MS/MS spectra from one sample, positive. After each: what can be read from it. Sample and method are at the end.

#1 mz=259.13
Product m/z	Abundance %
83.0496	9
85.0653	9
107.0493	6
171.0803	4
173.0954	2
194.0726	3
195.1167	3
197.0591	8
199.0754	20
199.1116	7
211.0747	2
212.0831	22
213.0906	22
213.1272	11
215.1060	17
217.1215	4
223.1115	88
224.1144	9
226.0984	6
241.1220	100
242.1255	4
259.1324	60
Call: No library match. Formula: undetermined. Fragments with one fitting formula: 107.0493 C7H7O+, 85.0653 C5H9O+, 83.0496 C5H7O+. Elutes at 174 s.

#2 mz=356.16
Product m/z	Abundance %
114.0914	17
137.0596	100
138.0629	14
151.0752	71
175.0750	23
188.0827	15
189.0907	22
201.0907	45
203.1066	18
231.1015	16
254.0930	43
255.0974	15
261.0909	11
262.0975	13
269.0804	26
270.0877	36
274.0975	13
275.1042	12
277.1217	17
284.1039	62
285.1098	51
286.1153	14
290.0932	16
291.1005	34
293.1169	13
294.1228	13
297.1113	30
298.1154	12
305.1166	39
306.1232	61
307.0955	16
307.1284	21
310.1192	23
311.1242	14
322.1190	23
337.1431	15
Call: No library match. Formula: undetermined. Fragments with one fitting formula: 114.0914 C6H12NO+. Elutes at 166 s.

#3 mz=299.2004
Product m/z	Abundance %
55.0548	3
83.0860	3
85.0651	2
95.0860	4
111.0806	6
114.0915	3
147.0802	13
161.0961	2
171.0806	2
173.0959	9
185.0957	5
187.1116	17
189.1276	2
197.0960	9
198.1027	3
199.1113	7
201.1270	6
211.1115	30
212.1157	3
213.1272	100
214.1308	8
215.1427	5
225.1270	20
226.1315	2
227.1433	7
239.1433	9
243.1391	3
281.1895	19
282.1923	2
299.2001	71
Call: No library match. Formula: undetermined. Fragments with one fitting formula: 173.0959 C12H13O+, 111.0806 C7H11O+. Elutes at 167 s.

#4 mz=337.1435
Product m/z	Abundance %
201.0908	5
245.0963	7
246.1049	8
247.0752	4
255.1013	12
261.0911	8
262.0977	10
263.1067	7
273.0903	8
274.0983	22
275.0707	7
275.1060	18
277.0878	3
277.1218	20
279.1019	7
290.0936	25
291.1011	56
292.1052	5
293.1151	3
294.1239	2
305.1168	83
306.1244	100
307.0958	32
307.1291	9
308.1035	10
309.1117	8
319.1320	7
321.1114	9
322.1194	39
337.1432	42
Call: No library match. Formula: undetermined. Elutes at 166 s.

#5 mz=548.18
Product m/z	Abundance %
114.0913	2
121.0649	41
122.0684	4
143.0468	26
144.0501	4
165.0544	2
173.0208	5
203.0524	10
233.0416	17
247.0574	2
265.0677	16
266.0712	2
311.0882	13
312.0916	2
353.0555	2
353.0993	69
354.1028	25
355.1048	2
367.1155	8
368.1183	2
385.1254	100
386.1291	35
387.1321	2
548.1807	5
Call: Best ion formula, uncertain: C25H32NaO12+. The selected precursor is its M+1 isotope peak. Elutes at 168 s.

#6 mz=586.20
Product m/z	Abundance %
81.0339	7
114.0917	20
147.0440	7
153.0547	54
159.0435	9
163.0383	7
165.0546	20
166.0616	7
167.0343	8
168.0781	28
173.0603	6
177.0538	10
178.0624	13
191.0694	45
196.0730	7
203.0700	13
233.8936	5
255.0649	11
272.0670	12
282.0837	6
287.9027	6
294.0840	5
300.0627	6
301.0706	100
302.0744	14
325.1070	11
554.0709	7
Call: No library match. Formula: undetermined. Fragments with one fitting formula: 153.0547 C8H9O3+, 114.0917 C6H12NO+, 81.0339 C5H5O+. Elutes at 165 s.

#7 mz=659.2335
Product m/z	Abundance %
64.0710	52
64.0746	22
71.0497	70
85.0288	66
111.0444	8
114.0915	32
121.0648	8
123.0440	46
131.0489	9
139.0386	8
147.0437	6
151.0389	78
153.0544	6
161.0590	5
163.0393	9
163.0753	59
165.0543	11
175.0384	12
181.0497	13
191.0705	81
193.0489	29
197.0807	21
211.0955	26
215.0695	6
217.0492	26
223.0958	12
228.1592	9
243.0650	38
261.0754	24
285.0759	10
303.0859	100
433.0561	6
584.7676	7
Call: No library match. Formula: undetermined. Fragments with one fitting formula: 151.0389 C8H7O3+, 131.0489 C9H7O+, 123.0440 C7H7O2+, 121.0648 C8H9O+, 114.0915 C6H12NO+, 111.0444 C6H7O2+, 85.0288 C4H5O2+, 71.0497 C4H7O+. Elutes at 168 s.

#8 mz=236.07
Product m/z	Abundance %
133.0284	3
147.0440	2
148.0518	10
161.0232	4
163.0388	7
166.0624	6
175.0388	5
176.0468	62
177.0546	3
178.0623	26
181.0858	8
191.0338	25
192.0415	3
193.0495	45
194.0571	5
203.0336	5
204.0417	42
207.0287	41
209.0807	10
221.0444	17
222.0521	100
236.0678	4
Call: Probably not a sample metabolite as such: calcium adduct ion, CaC9H17O3Na+. Elutes at 174 s.

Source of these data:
Species: Euphorbiaceae
Mass spectrometer: Q-Exactive Plus
Preparation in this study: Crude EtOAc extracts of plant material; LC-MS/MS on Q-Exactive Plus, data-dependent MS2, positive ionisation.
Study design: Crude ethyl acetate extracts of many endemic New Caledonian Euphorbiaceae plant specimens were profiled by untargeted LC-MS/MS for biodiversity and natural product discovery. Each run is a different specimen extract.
Extract: ethyl acetate
Method: Q-Exactive Plus, ddMS2, positive mode
Material: plant crude extract
Setting: New Caledonia
Study: New Caledonian Euphorbiaceae part2
MassIVE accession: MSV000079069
